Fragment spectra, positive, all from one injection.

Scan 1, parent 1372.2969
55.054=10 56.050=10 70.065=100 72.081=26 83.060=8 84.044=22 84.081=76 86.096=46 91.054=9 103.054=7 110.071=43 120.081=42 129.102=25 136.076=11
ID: Fragments with one fitting formula: 136.076 C8H10NO+, 129.102 C6H13N2O+, 120.081 C8H10N+, 110.071 C5H8N3+, 103.054 C8H7+, 91.054 C7H7+, 86.096 C5H12N+, 84.081 C5H10N+, 84.044 C4H6NO+, 83.060 C4H7N2+, 72.081 C4H10N+, 70.065 C4H8N+, 56.050 C3H6N+, 55.054 C4H7+. Formula: undetermined. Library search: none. tR 6.1 min.

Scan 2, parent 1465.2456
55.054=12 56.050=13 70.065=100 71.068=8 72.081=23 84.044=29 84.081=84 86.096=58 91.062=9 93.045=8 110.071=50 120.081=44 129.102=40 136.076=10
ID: Fragments with one fitting formula: 136.076 C8H10NO+, 129.102 C6H13N2O+, 120.081 C8H10N+, 110.071 C5H8N3+, 93.045 C5H5N2+, 86.096 C5H12N+, 84.081 C5H10N+, 84.044 C4H6NO+, 72.081 C4H10N+, 70.065 C4H8N+, 56.050 C3H6N+, 55.054 C4H7+. Formula: undetermined. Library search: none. tR 6.1 min.

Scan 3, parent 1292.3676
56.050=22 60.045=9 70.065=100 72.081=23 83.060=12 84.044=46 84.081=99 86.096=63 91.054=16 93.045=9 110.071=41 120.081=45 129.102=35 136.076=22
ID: Fragments with one fitting formula: 136.076 C8H10NO+, 129.102 C6H13N2O+, 120.081 C8H10N+, 110.071 C5H8N3+, 93.045 C5H5N2+, 91.054 C7H7+, 86.096 C5H12N+, 84.081 C5H10N+, 84.044 C4H6NO+, 83.060 C4H7N2+, 72.081 C4H10N+, 70.065 C4H8N+, 60.045 C2H6NO+, 56.050 C3H6N+. Formula: undetermined. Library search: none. tR 6.1 min.

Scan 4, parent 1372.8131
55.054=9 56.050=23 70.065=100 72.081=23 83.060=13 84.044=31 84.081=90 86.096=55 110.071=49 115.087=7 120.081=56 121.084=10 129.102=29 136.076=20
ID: Fragments with one fitting formula: 136.076 C8H10NO+, 129.102 C6H13N2O+, 120.081 C8H10N+, 115.087 C5H11N2O+, 110.071 C5H8N3+, 86.096 C5H12N+, 84.081 C5H10N+, 84.044 C4H6NO+, 83.060 C4H7N2+, 72.081 C4H10N+, 70.065 C4H8N+, 56.050 C3H6N+, 55.054 C4H7+. Formula: undetermined. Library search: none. tR 6.2 min.

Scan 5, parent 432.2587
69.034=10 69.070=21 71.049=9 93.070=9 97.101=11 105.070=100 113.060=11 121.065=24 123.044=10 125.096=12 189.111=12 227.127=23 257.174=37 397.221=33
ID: Neutral losses: H2O + NH3 to 397.221. Candidate ion formulas, none certain: C21H38NO8+ (92% of fragment height). The first would be C21H34O8 as [M+NH4]+. Under C21H38NO8+: peaks explained: 397.221 C21H33O7+, 257.174 C14H25O4+, 227.127 C12H19O4+, 125.096 C8H13O+, 123.044 C7H7O2+, 121.065 C8H9O+, 113.060 C6H9O2+, 105.070 C8H9+, 97.101 C7H13+, 93.070 C7H9+, 71.049 C4H7O+, 69.070 C5H9+, 69.034 C4H5O+. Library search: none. tR 6.2 min.

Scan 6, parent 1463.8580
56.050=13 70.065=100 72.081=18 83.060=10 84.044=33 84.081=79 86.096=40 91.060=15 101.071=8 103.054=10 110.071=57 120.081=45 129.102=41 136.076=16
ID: Fragments with one fitting formula: 136.076 C8H10NO+, 129.102 C6H13N2O+, 120.081 C8H10N+, 110.071 C5H8N3+, 103.054 C8H7+, 101.071 C4H9N2O+, 86.096 C5H12N+, 84.081 C5H10N+, 84.044 C4H6NO+, 83.060 C4H7N2+, 72.081 C4H10N+, 70.065 C4H8N+, 56.050 C3H6N+. Formula: undetermined. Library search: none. tR 6.3 min.

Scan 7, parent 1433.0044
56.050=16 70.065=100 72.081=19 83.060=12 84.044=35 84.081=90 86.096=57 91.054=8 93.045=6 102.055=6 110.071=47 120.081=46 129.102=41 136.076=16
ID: Fragments with one fitting formula: 136.076 C8H10NO+, 129.102 C6H13N2O+, 120.081 C8H10N+, 110.071 C5H8N3+, 102.055 C4H8NO2+, 93.045 C5H5N2+, 91.054 C7H7+, 86.096 C5H12N+, 84.081 C5H10N+, 84.044 C4H6NO+, 83.060 C4H7N2+, 72.081 C4H10N+, 70.065 C4H8N+, 56.050 C3H6N+. Formula: undetermined. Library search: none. tR 6.3 min.

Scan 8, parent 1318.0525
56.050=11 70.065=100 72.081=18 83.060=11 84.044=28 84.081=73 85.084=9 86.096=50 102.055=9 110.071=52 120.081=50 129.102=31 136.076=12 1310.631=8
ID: Fragments with one fitting formula: 136.076 C8H10NO+, 129.102 C6H13N2O+, 120.081 C8H10N+, 110.071 C5H8N3+, 102.055 C4H8NO2+, 86.096 C5H12N+, 84.081 C5H10N+, 84.044 C4H6NO+, 83.060 C4H7N2+, 72.081 C4H10N+, 70.065 C4H8N+, 56.050 C3H6N+. Formula: undetermined. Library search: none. tR 6.3 min.

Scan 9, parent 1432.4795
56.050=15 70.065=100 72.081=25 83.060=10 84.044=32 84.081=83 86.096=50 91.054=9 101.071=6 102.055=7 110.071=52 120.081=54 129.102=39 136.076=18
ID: Fragments with one fitting formula: 136.076 C8H10NO+, 129.102 C6H13N2O+, 120.081 C8H10N+, 110.071 C5H8N3+, 102.055 C4H8NO2+, 101.071 C4H9N2O+, 91.054 C7H7+, 86.096 C5H12N+, 84.081 C5H10N+, 84.044 C4H6NO+, 83.060 C4H7N2+, 72.081 C4H10N+, 70.065 C4H8N+, 56.050 C3H6N+. Formula: undetermined. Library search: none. tR 6.3 min.

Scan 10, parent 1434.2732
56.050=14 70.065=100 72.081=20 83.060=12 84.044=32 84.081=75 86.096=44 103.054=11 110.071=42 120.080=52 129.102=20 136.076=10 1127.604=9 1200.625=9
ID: Fragments with one fitting formula: 136.076 C8H10NO+, 129.102 C6H13N2O+, 120.080 C8H10N+, 110.071 C5H8N3+, 103.054 C8H7+, 86.096 C5H12N+, 84.081 C5H10N+, 84.044 C4H6NO+, 83.060 C4H7N2+, 72.081 C4H10N+, 70.065 C4H8N+, 56.050 C3H6N+. Formula: undetermined. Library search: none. tR 6.5 min.

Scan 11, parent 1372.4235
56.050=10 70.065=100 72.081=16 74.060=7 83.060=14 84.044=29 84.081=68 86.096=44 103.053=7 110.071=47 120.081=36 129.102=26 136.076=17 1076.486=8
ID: Fragments with one fitting formula: 136.076 C8H10NO+, 129.102 C6H13N2O+, 120.081 C8H10N+, 110.071 C5H8N3+, 86.096 C5H12N+, 84.081 C5H10N+, 84.044 C4H6NO+, 83.060 C4H7N2+, 74.060 C3H8NO+, 72.081 C4H10N+, 70.065 C4H8N+, 56.050 C3H6N+. Formula: undetermined. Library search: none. tR 6.5 min.

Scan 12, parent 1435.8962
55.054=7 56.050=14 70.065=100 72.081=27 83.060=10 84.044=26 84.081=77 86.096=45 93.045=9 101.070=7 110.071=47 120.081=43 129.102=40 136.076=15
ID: Fragments with one fitting formula: 136.076 C8H10NO+, 129.102 C6H13N2O+, 120.081 C8H10N+, 110.071 C5H8N3+, 101.070 C4H9N2O+, 93.045 C5H5N2+, 86.096 C5H12N+, 84.081 C5H10N+, 84.044 C4H6NO+, 83.060 C4H7N2+, 72.081 C4H10N+, 70.065 C4H8N+, 56.050 C3H6N+, 55.054 C4H7+. Formula: undetermined. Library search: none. tR 6.5 min.

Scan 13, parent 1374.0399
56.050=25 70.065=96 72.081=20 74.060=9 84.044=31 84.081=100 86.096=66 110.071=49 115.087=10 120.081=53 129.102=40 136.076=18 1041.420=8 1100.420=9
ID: Fragments with one fitting formula: 136.076 C8H10NO+, 129.102 C6H13N2O+, 120.081 C8H10N+, 115.087 C5H11N2O+, 110.071 C5H8N3+, 86.096 C5H12N+, 84.081 C5H10N+, 84.044 C4H6NO+, 74.060 C3H8NO+, 72.081 C4H10N+, 70.065 C4H8N+, 56.050 C3H6N+. Formula: undetermined. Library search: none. tR 6.6 min.

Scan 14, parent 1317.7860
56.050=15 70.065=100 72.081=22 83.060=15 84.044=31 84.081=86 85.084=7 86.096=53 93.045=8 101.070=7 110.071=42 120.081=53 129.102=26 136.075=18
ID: Fragments with one fitting formula: 136.075 C8H10NO+, 129.102 C6H13N2O+, 120.081 C8H10N+, 110.071 C5H8N3+, 101.070 C4H9N2O+, 93.045 C5H5N2+, 86.096 C5H12N+, 84.081 C5H10N+, 84.044 C4H6NO+, 83.060 C4H7N2+, 72.081 C4H10N+, 70.065 C4H8N+, 56.050 C3H6N+. Formula: undetermined. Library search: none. tR 6.6 min.

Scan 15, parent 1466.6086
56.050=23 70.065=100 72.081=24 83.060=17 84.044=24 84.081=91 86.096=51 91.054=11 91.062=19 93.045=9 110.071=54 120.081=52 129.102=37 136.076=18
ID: Fragments with one fitting formula: 136.076 C8H10NO+, 129.102 C6H13N2O+, 120.081 C8H10N+, 110.071 C5H8N3+, 93.045 C5H5N2+, 91.054 C7H7+, 86.096 C5H12N+, 84.081 C5H10N+, 84.044 C4H6NO+, 83.060 C4H7N2+, 72.081 C4H10N+, 70.065 C4H8N+, 56.050 C3H6N+. Formula: undetermined. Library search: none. tR 6.7 min.

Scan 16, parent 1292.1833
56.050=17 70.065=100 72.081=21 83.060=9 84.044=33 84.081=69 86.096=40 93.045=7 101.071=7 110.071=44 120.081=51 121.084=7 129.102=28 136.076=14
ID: Fragments with one fitting formula: 136.076 C8H10NO+, 129.102 C6H13N2O+, 120.081 C8H10N+, 110.071 C5H8N3+, 101.071 C4H9N2O+, 86.096 C5H12N+, 84.081 C5H10N+, 84.044 C4H6NO+, 83.060 C4H7N2+, 72.081 C4H10N+, 70.065 C4H8N+, 56.050 C3H6N+. Formula: undetermined. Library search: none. tR 6.7 min.

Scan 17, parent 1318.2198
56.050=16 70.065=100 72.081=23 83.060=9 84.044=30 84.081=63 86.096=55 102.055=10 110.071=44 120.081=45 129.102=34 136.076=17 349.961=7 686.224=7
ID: Fragments with one fitting formula: 136.076 C8H10NO+, 129.102 C6H13N2O+, 120.081 C8H10N+, 110.071 C5H8N3+, 102.055 C4H8NO2+, 86.096 C5H12N+, 84.081 C5H10N+, 84.044 C4H6NO+, 83.060 C4H7N2+, 72.081 C4H10N+, 70.065 C4H8N+, 56.050 C3H6N+. Formula: undetermined. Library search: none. tR 6.7 min.

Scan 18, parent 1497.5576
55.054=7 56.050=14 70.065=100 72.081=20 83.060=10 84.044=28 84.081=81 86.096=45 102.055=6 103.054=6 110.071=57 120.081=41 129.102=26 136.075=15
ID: Fragments with one fitting formula: 136.075 C8H10NO+, 129.102 C6H13N2O+, 120.081 C8H10N+, 110.071 C5H8N3+, 103.054 C8H7+, 102.055 C4H8NO2+, 86.096 C5H12N+, 84.081 C5H10N+, 84.044 C4H6NO+, 83.060 C4H7N2+, 72.081 C4H10N+, 70.065 C4H8N+, 56.050 C3H6N+, 55.054 C4H7+. Formula: undetermined. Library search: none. tR 6.8 min.

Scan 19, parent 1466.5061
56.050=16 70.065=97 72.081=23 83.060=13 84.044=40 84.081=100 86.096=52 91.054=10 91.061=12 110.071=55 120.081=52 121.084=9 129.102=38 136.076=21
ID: Fragments with one fitting formula: 136.076 C8H10NO+, 129.102 C6H13N2O+, 120.081 C8H10N+, 110.071 C5H8N3+, 91.054 C7H7+, 86.096 C5H12N+, 84.081 C5H10N+, 84.044 C4H6NO+, 83.060 C4H7N2+, 72.081 C4H10N+, 70.065 C4H8N+, 56.050 C3H6N+. Formula: undetermined. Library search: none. tR 6.8 min.

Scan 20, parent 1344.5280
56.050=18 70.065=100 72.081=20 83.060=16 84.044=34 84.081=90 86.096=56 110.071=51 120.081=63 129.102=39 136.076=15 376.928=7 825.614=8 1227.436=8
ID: Fragments with one fitting formula: 136.076 C8H10NO+, 129.102 C6H13N2O+, 120.081 C8H10N+, 110.071 C5H8N3+, 86.096 C5H12N+, 84.081 C5H10N+, 84.044 C4H6NO+, 83.060 C4H7N2+, 72.081 C4H10N+, 70.065 C4H8N+, 56.050 C3H6N+. Formula: undetermined. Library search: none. tR 6.8 min.

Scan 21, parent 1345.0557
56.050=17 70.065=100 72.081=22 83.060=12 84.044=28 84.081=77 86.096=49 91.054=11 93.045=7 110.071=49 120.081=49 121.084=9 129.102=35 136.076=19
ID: Fragments with one fitting formula: 136.076 C8H10NO+, 129.102 C6H13N2O+, 120.081 C8H10N+, 110.071 C5H8N3+, 93.045 C5H5N2+, 91.054 C7H7+, 86.096 C5H12N+, 84.081 C5H10N+, 84.044 C4H6NO+, 83.060 C4H7N2+, 72.081 C4H10N+, 70.065 C4H8N+, 56.050 C3H6N+. Formula: undetermined. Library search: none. tR 6.8 min.

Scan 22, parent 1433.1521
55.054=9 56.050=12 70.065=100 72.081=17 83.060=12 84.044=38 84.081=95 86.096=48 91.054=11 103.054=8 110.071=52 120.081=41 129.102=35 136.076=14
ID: Fragments with one fitting formula: 136.076 C8H10NO+, 129.102 C6H13N2O+, 120.081 C8H10N+, 110.071 C5H8N3+, 103.054 C8H7+, 91.054 C7H7+, 86.096 C5H12N+, 84.081 C5H10N+, 84.044 C4H6NO+, 83.060 C4H7N2+, 72.081 C4H10N+, 70.065 C4H8N+, 56.050 C3H6N+, 55.054 C4H7+. Formula: undetermined. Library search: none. tR 6.9 min.

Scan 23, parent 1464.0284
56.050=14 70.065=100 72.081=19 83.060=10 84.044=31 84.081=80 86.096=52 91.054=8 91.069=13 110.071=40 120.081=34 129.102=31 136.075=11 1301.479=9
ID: Fragments with one fitting formula: 136.075 C8H10NO+, 129.102 C6H13N2O+, 120.081 C8H10N+, 110.071 C5H8N3+, 91.054 C7H7+, 86.096 C5H12N+, 84.081 C5H10N+, 84.044 C4H6NO+, 83.060 C4H7N2+, 72.081 C4H10N+, 70.065 C4H8N+, 56.050 C3H6N+. Formula: undetermined. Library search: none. tR 6.9 min.

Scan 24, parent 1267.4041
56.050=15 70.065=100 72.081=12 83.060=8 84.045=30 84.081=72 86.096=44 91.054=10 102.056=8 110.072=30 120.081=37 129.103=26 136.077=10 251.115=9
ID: Fragments with one fitting formula: 129.103 C6H13N2O+, 120.081 C8H10N+, 91.054 C7H7+, 86.096 C5H12N+, 84.081 C5H10N+, 84.045 C4H6NO+, 83.060 C4H7N2+, 72.081 C4H10N+, 70.065 C4H8N+, 56.050 C3H6N+. Formula: undetermined. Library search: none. tR 6.9 min.

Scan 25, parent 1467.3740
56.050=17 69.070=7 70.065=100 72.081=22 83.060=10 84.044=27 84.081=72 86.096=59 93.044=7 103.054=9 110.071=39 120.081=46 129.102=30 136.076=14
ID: Fragments with one fitting formula: 136.076 C8H10NO+, 129.102 C6H13N2O+, 120.081 C8H10N+, 110.071 C5H8N3+, 103.054 C8H7+, 93.044 C5H5N2+, 86.096 C5H12N+, 84.081 C5H10N+, 84.044 C4H6NO+, 83.060 C4H7N2+, 72.081 C4H10N+, 70.065 C4H8N+, 69.070 C5H9+, 56.050 C3H6N+. Formula: undetermined. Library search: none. tR 6.9 min.

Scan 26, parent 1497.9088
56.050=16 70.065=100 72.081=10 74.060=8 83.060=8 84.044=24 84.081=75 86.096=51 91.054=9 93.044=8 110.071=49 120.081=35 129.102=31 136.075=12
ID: Fragments with one fitting formula: 136.075 C8H10NO+, 129.102 C6H13N2O+, 120.081 C8H10N+, 110.071 C5H8N3+, 93.044 C5H5N2+, 91.054 C7H7+, 86.096 C5H12N+, 84.081 C5H10N+, 84.044 C4H6NO+, 83.060 C4H7N2+, 74.060 C3H8NO+, 72.081 C4H10N+, 70.065 C4H8N+, 56.050 C3H6N+. Formula: undetermined. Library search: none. tR 7.0 min.

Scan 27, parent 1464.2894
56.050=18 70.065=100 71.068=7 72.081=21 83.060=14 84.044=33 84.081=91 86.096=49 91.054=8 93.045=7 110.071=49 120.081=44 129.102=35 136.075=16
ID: Fragments with one fitting formula: 136.075 C8H10NO+, 129.102 C6H13N2O+, 120.081 C8H10N+, 110.071 C5H8N3+, 93.045 C5H5N2+, 91.054 C7H7+, 86.096 C5H12N+, 84.081 C5H10N+, 84.044 C4H6NO+, 83.060 C4H7N2+, 72.081 C4H10N+, 70.065 C4H8N+, 56.050 C3H6N+. Formula: undetermined. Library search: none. tR 7.0 min.

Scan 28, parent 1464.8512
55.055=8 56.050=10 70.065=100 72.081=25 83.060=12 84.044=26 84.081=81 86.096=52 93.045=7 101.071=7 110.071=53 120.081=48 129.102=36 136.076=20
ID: Fragments with one fitting formula: 136.076 C8H10NO+, 129.102 C6H13N2O+, 120.081 C8H10N+, 110.071 C5H8N3+, 101.071 C4H9N2O+, 93.045 C5H5N2+, 86.096 C5H12N+, 84.081 C5H10N+, 84.044 C4H6NO+, 83.060 C4H7N2+, 72.081 C4H10N+, 70.065 C4H8N+, 56.050 C3H6N+, 55.055 C4H7+. Formula: undetermined. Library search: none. tR 7.0 min.

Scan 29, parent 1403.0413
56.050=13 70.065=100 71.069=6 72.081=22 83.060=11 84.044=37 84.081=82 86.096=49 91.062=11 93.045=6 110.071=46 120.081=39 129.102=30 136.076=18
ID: Fragments with one fitting formula: 136.076 C8H10NO+, 129.102 C6H13N2O+, 120.081 C8H10N+, 110.071 C5H8N3+, 93.045 C5H5N2+, 86.096 C5H12N+, 84.081 C5H10N+, 84.044 C4H6NO+, 83.060 C4H7N2+, 72.081 C4H10N+, 70.065 C4H8N+, 56.050 C3H6N+. Formula: undetermined. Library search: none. tR 7.0 min.

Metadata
Sample origin: Mus musculus
Mass spectrometer: Q Exactive
Sample metadata: extract: 70% methanol; material: blood serum; genotype: Baat knockout
Project: BAAT knockout mouse metabolome
